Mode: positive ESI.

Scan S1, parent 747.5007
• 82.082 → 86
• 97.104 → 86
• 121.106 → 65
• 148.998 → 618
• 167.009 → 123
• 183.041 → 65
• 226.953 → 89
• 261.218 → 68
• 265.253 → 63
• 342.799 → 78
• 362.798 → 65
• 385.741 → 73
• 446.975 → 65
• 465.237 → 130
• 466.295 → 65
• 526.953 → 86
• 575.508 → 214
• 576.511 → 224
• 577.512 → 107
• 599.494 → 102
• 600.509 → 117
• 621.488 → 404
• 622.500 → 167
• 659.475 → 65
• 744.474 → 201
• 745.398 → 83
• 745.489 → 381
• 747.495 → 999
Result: Best ion formula, uncertain: C41H73NaO8P+. A better scan would help confirm this. Confidence 0.59. RT = 12.3 min.
Possible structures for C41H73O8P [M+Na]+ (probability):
CCCCCC=CCC=CCC=CCC=CCCCC(=O)OC(COC(=O)CCCCCCCCCCCCCCC)COP(=O)(O)OCC: 16%
CCC=CCC=CCC=CCC=CCCC(=O)OC(COC(=O)CCCCCCCCCCCCCCCCCCC)COP(=O)(O)OCC: 10%
something else: 74%
Peaks:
747.495 precursor
575.508 C37H67O4+
265.253 C18H33O+
261.218 C16H30NaO+

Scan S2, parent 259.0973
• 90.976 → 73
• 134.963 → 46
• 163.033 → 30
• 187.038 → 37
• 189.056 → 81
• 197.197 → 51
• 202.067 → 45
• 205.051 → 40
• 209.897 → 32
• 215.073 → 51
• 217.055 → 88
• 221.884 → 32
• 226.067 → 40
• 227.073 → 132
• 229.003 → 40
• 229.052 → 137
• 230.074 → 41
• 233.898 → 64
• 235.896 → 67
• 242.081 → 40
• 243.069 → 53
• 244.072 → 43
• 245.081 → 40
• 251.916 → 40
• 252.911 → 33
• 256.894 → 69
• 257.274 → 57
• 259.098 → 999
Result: Ion formula C15H15O4+; adduct and structure open. A better scan would help confirm this. RT = 12.2 min

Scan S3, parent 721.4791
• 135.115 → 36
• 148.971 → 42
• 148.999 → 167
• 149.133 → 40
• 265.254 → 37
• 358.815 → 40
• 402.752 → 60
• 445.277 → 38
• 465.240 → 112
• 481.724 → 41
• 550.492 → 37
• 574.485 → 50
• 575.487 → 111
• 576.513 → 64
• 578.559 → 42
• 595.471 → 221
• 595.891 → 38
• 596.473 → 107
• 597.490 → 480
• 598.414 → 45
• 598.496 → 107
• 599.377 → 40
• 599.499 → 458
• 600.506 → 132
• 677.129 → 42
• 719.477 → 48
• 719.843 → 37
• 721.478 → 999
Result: Best ion formula, uncertain: C39H71NaO8P+. This ion alone may not settle the call. Confidence 0.78. RT = 12.3 min.
Peaks:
599.499 C37H68NaO4+
465.240 C23H39NaO6P+
265.254 C18H33O+
149.133 C11H17+

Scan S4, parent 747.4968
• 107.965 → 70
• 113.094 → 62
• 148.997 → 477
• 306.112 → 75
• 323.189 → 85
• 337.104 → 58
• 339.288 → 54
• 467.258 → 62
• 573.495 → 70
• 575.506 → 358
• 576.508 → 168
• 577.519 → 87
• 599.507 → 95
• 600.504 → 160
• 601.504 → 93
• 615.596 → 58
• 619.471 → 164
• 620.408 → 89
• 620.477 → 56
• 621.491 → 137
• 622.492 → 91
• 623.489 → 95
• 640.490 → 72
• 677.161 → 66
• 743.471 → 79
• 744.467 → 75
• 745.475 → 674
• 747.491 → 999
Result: Best ion formula, uncertain: C41H73NaO8P+. A better scan would help confirm this. Confidence 0.70. RT = 12.3 min.
Possible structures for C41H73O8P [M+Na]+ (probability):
CCCCCC=CCC=CCC=CCC=CCCCC(=O)OC(COC(=O)CCCCCCCCCCCCCCC)COP(=O)(O)OCC: 24%
CCC=CCC=CCC=CCC=CCCC(=O)OC(COC(=O)CCCCCCCCCCCCCCCCCCC)COP(=O)(O)OCC: 4%
something else: 72%
Peaks:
747.491 precursor
599.507 C39H67O4+
575.506 C37H67O4+
148.997 C2H7NaO4P+

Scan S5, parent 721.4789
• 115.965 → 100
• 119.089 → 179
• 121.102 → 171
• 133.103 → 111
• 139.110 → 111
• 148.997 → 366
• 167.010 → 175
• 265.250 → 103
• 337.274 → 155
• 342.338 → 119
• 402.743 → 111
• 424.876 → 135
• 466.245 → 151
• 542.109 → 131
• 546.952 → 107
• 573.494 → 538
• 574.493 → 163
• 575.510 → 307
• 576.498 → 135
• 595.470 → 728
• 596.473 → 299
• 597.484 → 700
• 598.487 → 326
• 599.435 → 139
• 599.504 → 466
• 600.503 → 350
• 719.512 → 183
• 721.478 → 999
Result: A weak lead: PA 36:3, C39H71O8P, [M+Na]+. This ion alone may not settle the call. Confidence 0.69. RT = 12.3 min.
Peaks:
721.478 precursor
599.504 C37H68NaO4+
597.484 C37H66NaO4+
337.274 C21H37O3+
265.250 C16H34NaO+
148.997 C2H7NaO4P+
121.102 C9H13+

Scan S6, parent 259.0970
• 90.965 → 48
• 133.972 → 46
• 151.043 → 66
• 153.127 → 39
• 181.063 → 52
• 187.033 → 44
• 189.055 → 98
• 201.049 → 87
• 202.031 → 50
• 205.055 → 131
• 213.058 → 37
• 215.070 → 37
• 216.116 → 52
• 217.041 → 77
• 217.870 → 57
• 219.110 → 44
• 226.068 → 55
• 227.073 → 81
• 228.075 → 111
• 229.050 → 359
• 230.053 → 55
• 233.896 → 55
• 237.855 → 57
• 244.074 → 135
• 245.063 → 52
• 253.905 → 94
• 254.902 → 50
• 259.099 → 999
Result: Ion formula C15H15O4+; adduct and structure open. RT = 12.2 min

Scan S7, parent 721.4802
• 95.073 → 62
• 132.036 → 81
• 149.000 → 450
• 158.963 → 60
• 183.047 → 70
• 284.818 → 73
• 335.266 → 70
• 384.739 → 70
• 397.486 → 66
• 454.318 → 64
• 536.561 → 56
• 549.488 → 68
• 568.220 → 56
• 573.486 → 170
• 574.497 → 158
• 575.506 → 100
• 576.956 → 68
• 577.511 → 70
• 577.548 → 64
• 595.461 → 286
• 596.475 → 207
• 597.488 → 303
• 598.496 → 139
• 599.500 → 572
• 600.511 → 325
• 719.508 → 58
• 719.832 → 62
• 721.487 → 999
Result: No annotation. RT = 12.3 min

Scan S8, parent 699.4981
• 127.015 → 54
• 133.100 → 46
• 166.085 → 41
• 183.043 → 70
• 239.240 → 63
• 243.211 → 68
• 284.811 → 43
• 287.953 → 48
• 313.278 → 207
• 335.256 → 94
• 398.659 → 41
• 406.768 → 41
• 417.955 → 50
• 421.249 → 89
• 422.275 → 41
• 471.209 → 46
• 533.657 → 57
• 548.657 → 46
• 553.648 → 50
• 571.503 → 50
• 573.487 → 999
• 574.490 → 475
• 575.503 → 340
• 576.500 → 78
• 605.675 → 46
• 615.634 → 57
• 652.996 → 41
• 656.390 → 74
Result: Ion C39H72O8P+, likely [M+H]+ of C39H71O8P; structure open. Confidence 0.80. RT = 12.3 min.
Possible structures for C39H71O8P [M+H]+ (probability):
CCC=CCC=CCC=CCCCCCCCC(=O)OC(COC(=O)CCCCCCCCCCCCCCC)COP(=O)(O)OCC: 21%
CCCCC=CCC=CCCCCCCCC(=O)OC(COC(=O)CCCCCCCC=CCCCCCCC)COP(=O)(O)OCC: 6%
CCCCCC=CCC=CCCCCCCCC(=O)OC(COC(=O)CCCCCCCC=CCCCCCC)COP(=O)(O)OCC: 6%
CCC=CCC=CCC=CCCCCCCCCCC(=O)OC(COC(=O)CCCCCCCCCCCCC)COP(=O)(O)OCC: 5%
CCCC=CCC=CCCCCCCCC(=O)OC(COC(=O)CCCCCCCC=CCCCCCCCC)COP(=O)(O)OCC: 4%
something else: 58%
Peaks:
575.503 C37H67O4+
573.487 C37H65O4+
335.256 C21H35O3+
243.211 C18H27+
133.100 C10H13+
127.015 C2H8O4P+

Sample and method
Sample origin: Citrus sinensis
MS platform: maXis 4G
Preparation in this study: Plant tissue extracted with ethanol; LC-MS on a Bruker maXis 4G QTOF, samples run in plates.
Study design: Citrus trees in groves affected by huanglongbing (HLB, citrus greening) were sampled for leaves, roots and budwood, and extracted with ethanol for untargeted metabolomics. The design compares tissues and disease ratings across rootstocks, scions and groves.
Genotype: rootstock: Swingle
Hlb disease rating: 1.5
Strain: Hamlin
Health: Survivor
Material: Roots
Data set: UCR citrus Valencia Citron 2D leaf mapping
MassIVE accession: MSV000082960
